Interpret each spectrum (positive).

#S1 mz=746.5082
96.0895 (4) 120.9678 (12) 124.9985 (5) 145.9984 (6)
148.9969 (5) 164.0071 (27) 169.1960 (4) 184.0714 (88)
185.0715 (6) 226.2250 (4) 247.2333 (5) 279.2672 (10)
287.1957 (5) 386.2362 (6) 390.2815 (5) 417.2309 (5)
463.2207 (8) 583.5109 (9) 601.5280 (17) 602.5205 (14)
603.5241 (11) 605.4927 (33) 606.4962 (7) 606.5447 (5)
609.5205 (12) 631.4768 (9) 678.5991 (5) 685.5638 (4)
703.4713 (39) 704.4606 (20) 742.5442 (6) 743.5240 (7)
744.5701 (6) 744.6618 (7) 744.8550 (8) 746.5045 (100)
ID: Composition C41H74NNaO7P+; not identified further. This ion alone may not settle the call. It comes off at 13.7 min.
Fragment ions: 746.5045: precursor; 704.4606: C38H68NNaO7P+ loss of C3H6; 631.4768: C37H69NaO4P+; 609.5205: C39H70NaO3+; 606.5447: C38H72NO4+; 463.2207: C23H37NaO6P+; 287.1957: C17H28NaO2+; 279.2672: C19H35O+; 164.0071: C2H8NNaO4P+; 148.9969: C2H7NaO4P+; 145.9984: C4H5NO3P+; 120.9678: C2H2O4P+

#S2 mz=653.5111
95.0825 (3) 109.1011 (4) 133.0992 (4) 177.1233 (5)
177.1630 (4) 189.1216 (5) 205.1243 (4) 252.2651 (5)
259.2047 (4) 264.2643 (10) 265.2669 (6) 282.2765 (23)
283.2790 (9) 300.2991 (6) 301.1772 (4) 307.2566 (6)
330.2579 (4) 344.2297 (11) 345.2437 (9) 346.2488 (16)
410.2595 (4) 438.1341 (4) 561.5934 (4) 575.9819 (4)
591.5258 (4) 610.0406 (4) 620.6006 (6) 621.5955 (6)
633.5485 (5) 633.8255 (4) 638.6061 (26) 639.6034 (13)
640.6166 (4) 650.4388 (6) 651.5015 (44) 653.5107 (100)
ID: Best ion formula, uncertain: C42H69O5+. This spectrum alone may not be enough to confirm it. It comes off at 13.7 min.

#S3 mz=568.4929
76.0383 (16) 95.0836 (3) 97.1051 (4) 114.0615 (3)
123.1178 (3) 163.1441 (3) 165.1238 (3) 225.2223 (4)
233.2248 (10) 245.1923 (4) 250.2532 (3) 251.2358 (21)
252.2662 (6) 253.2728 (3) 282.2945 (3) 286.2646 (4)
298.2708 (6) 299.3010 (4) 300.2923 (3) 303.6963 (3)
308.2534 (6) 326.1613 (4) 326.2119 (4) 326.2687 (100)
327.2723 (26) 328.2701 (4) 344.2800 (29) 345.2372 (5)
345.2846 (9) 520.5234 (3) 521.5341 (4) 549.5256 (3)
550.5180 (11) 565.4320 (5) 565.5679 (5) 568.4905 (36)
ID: Tentatively CC(C)CCCCCCCCCCCC(=O)OC(CCCCCCCCCCCC(C)C)CC(=O)NCC(=O)O or a related isomer (C34H65NO5, [M+H]+). Class: Carboxylic acids and derivatives. It comes off at 13.7 min.
Fragment ions: 568.4905: precursor; 344.2800: C19H38NO4+; 326.2687: C19H36NO3+; 298.2708: C18H36NO2+; 252.2662: C17H34N+; 251.2358: C17H31O+; 233.2248: C17H29+; 76.0383: C2H6NO2+
Candidates for C34H65NO5 [M+H]+, with the chance of each: 53% CC(C)CCCCCCCCCCCC(=O)OC(CCCCCCCCCCCC(C)C)CC(=O)NCC(=O)O; 5% CCCCCCCCCCCCCCC(CC(=O)NCC(=O)O)OC(=O)CCCCCCCCCCCC(C)C; 42% none of these

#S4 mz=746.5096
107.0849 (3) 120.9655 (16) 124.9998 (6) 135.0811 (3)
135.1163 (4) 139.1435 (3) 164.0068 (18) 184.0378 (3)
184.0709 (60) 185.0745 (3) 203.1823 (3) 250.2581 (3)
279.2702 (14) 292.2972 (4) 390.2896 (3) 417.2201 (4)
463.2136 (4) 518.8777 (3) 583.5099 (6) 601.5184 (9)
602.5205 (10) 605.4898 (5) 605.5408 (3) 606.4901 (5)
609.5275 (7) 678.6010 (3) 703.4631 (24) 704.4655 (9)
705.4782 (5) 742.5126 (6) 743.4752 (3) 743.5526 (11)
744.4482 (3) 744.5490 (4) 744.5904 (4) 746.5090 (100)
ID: Best ion formula, uncertain: C41H74NNaO7P+. A better scan would help confirm this. It comes off at 13.7 min.
Fragment ions: 746.5090: precursor; 703.4631: C39H69NaO7P+ loss of C2H5N; 601.5184: C39H69O4+; 184.0378: C11H6NO2+; 164.0068: C2H8NNaO4P+; 135.1163: C10H15+; 107.0849: C8H11+

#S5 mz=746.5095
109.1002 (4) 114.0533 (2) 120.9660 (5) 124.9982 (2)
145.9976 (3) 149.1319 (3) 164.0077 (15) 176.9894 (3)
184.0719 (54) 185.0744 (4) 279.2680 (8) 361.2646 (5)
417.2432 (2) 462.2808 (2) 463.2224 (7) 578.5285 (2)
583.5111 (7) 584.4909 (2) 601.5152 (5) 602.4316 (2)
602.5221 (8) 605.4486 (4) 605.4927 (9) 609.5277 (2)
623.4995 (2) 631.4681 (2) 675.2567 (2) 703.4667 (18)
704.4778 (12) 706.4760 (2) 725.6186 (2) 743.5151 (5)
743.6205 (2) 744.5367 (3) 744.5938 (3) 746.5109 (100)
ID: Best ion formula, uncertain: C41H74NNaO7P+. A better scan would help confirm this. It comes off at 13.7 min.
Fragment ions: 746.5109: precursor; 703.4667: C39H69NaO7P+ loss of C2H5N; 463.2224: C23H37NaO6P+; 279.2680: C19H35O+; 164.0077: C2H8NNaO4P+; 149.1319: C11H17+; 145.9976: C2H6NNaO3P+; 109.1002: C8H13+

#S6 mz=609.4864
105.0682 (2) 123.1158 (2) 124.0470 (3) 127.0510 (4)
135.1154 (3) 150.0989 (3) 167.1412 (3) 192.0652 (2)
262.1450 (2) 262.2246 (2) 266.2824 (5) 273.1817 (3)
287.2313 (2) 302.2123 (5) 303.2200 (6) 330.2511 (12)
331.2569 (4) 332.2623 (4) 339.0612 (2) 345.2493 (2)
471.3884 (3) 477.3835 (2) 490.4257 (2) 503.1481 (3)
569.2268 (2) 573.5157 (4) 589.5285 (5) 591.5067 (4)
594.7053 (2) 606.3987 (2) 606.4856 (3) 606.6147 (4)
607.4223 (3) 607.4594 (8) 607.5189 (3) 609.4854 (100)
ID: Best ion formula, uncertain: C40H65O4+. A better scan would help confirm this. It comes off at 13.8 min.

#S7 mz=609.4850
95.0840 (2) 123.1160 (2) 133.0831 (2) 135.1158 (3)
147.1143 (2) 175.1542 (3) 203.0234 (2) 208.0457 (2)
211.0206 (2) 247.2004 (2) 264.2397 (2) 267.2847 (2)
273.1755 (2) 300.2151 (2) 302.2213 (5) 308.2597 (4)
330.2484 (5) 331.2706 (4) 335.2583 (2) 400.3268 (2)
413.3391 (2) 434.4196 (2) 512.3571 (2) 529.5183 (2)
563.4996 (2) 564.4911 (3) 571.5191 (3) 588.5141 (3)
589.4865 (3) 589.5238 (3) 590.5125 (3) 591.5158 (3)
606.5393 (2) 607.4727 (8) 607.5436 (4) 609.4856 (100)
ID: Best ion formula, uncertain: C40H65O4+. It comes off at 13.8 min.

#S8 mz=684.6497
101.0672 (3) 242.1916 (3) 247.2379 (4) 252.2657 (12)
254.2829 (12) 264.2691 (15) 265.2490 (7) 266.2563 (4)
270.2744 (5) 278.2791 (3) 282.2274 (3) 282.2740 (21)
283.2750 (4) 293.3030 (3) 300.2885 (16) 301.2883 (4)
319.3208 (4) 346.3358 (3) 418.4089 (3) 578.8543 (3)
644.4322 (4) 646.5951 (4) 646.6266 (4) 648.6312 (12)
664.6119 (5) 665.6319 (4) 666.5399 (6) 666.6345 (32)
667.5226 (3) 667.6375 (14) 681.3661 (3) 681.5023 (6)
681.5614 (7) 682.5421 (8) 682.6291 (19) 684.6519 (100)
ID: Likely formula C42H85NO5 ([M+H]+, ion C42H86NO5+). It comes off at 13.8 min.

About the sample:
Organism: Mus musculus
Mass spectrometer: maXis
Study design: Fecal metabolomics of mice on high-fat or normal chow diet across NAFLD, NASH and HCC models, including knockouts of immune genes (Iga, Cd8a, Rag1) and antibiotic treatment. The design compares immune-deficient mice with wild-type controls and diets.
Run details: genotype: wild type; health: NASH, obesity; material: feces; treatment: high-fat diet; extract: ethanol-water (9:1); method: reverse phase C18, ESI positive, maXis Impact HD; time: 6 months; strain: C57Bl/6; antibiotics: none
Data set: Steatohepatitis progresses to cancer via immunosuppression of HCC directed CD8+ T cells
